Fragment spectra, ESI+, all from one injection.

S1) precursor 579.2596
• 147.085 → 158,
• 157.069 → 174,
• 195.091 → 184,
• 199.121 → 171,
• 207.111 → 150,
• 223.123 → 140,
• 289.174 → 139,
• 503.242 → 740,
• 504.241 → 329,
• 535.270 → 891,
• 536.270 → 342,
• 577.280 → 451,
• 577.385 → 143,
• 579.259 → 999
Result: Losses from the precursor: CO2 to 535.270. It comes off at 264 s.

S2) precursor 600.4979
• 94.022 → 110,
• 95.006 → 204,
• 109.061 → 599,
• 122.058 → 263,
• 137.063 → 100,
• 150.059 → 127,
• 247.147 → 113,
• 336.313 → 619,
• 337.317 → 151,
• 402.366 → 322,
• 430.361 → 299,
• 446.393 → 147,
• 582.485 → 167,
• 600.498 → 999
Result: Losses from the precursor: H2O to 582.485. It comes off at 266 s.

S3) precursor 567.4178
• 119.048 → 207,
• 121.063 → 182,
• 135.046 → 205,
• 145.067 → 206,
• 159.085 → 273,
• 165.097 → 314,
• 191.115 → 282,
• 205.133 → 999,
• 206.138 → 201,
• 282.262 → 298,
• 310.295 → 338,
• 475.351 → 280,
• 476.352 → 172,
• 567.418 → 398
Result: Losses from the precursor: C3H9NO2 to 476.352. It comes off at 421 s.

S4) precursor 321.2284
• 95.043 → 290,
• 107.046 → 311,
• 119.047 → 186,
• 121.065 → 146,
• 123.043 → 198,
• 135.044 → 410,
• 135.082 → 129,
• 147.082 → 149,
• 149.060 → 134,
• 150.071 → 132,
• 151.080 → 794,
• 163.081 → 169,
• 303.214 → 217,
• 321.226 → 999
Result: Fragments with one fitting formula: 121.065 C8H9O+. It comes off at 479 s.

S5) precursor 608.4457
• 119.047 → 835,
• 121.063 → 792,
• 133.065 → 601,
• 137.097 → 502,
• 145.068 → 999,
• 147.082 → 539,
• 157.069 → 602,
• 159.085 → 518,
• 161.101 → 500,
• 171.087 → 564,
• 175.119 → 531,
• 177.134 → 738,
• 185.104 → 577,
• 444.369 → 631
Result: Fragments with one fitting formula: 171.087 C6H11N4O2+. It comes off at 514 s.

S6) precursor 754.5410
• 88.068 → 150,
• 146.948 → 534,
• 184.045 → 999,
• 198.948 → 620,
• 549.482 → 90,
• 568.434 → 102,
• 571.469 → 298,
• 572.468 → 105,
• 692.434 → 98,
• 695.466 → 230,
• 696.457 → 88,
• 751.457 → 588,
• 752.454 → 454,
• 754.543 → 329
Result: Losses from the precursor: C3H9N to 695.466. It comes off at 524 s.

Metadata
Sample origin: Pseudo-nitzschia multistriata
Instrument: impact HD
Preparation in this study: Cells dried and extracted with methanol; supernatants extracted by C18 solid phase extraction and eluted with methanol. UPLC Kinetex C18 column, Bruker Maxis Impact Q-TOF, ESI positive mode.
Material: cells (endometabolome)
Project: Pseudo-nitzschia multistriata
Accession: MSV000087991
